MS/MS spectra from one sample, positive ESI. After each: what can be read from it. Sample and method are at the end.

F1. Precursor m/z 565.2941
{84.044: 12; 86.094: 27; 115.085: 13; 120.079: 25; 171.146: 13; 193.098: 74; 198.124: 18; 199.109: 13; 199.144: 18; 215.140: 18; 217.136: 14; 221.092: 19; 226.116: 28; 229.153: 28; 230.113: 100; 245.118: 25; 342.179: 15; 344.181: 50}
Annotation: By mass alone: 115.085 C5H11N2O+, 84.044 C4H6NO+. Elutes at 3.2 min.

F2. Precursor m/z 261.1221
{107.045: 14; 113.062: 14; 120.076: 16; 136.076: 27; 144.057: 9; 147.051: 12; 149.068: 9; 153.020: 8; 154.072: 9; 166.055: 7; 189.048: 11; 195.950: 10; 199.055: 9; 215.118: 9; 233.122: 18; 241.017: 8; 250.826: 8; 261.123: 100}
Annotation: Ion formula probably C14H17N2O3+. The call may need more than this one scan. Elutes at 4.6 min.

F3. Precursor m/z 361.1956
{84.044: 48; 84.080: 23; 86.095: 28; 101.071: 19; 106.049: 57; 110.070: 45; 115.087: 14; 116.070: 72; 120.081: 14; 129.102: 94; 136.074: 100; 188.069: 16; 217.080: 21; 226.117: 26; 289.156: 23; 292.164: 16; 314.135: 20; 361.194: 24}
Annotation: By mass alone: 116.070 C5H10NO2+, 115.087 C5H11N2O+, 106.049 C3H8NO3+, 101.071 C4H9N2O+, 86.095 C5H12N+, 84.080 C5H10N+. Elutes at 1.5 min.

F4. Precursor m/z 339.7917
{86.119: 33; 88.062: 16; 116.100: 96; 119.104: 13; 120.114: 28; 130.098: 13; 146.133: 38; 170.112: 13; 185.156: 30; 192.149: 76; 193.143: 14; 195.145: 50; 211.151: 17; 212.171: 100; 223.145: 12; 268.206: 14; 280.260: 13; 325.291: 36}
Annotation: By mass alone: 120.114 C4H14N3O+. Elutes at 2.9 min.

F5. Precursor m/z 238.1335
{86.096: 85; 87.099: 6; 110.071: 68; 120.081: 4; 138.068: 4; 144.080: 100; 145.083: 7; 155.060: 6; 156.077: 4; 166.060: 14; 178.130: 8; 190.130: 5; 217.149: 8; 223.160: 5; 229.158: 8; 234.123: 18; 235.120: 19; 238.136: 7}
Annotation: Candidate ion formulas, none certain: C15H16N3+, score 0.81. If right, neutral C15H15N3, [M+H]+. If C15H16N3+: fragment formulas: 155.060 C10H7N2+, 144.080 C10H10N+, 110.071 C5H8N3+. Elutes at 1.7 min.

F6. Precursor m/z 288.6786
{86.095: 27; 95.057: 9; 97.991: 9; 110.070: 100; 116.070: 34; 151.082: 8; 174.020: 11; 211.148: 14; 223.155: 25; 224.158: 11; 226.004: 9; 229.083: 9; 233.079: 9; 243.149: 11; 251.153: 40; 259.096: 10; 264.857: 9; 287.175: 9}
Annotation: By mass alone: 86.095 C5H12N+. Elutes at 4.9 min.

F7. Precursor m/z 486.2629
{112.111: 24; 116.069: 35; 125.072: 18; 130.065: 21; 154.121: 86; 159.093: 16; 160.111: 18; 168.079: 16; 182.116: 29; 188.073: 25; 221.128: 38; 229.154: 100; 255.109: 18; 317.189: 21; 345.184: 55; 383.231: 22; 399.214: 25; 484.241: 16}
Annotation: By mass alone: 130.065 C9H8N+, 116.069 C5H10NO2+, 112.111 C7H14N+. Elutes at 3.3 min.

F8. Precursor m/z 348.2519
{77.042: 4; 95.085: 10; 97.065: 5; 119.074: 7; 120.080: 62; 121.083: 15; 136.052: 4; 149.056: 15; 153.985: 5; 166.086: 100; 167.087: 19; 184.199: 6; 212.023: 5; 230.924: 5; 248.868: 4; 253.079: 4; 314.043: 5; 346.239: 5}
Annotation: Ion formula C21H34NO3+; adduct and structure open. A better scan would help confirm this. Elutes at 5.2 min.
Peak assignments: 95.085 C7H11+; 97.065 C6H9O+; 166.086 C9H12NO2+ (C12H22O lost)

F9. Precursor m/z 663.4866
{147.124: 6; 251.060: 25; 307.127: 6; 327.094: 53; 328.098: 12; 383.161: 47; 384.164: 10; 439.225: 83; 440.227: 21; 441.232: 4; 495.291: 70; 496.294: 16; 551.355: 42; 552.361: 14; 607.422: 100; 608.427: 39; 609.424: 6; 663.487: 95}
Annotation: Neutral losses: C4H8 to 607.422. By mass alone: 147.124 C5H15N4O+. Elutes at 9.6 min.

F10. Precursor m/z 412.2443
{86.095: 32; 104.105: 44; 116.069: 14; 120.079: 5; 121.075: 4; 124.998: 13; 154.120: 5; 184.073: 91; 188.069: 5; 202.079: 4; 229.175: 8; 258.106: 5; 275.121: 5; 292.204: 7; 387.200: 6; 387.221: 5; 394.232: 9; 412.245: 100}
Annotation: Tentatively the lipid LPC 10:0 (C18H38NO7P, [M+H]+). A better scan would help confirm this. Elutes at 3.2 min.
Peak assignments: 86.095 C5H12N+; 184.073 C5H15NO4P+; 188.069 C11H10NO2+; 292.204 C14H31NO3P+ (C4H8O4 lost); 394.232 C18H37NO6P+ (H2O lost); 412.245 C18H39NO7P+ precursor

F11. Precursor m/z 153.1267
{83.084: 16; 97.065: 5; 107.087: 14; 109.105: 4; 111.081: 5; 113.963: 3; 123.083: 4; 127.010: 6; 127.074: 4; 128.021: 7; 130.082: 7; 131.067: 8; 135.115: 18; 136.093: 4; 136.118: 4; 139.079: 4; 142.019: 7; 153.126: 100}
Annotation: Ion formula C10H17O+; adduct and structure open. Elutes at 3.8 min.

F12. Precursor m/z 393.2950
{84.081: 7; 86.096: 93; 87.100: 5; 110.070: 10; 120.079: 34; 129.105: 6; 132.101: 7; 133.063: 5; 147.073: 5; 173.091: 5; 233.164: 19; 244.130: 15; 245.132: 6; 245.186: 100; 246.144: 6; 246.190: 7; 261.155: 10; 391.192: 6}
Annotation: By mass alone: 86.096 C5H12N+, 84.081 C5H10N+. Elutes at 1.8 min.

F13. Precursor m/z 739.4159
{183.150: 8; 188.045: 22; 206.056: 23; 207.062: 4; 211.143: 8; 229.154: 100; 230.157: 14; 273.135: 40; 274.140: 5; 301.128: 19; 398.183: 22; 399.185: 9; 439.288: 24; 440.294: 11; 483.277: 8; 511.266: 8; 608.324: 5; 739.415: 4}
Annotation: C37H55N8O8+; most likely C37H54N8O8 as [M+H]+. No structure assigned. Elutes at 3.7 min.
Peak assignments: 188.045 C9H6N3O2+; 206.056 C9H8N3O3+; 211.143 C11H19N2O2+; 229.154 C11H21N2O3+; 273.135 C14H17N4O2+; 739.415 C37H55N8O8+ precursor

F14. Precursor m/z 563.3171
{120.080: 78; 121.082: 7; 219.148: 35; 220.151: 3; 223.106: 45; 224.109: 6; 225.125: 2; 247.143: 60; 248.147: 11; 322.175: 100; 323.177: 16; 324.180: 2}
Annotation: C27H43N6O7+; most likely C27H42N6O7 as [M+H]+. No structure assigned. Elutes at 1.1 min.
Peak assignments: 219.148 C13H19N2O+; 223.106 C11H15N2O3+; 247.143 C14H19N2O2+; 322.175 C16H24N3O4+

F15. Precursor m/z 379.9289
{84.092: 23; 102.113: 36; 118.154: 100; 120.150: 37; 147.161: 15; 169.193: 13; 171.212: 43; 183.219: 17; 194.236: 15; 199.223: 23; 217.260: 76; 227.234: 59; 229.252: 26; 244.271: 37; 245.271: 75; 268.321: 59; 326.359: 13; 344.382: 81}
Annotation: By mass alone: 147.161 C6H19N4+. Elutes at 2.6 min.

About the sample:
Mass spectrometer: maXis
Study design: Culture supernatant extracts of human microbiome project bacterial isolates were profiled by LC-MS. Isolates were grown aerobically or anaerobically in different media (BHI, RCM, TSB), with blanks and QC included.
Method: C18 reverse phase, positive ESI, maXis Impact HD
Run type: blank
Study: HMP cultures full set
Tags: bacteria, cultures, gut
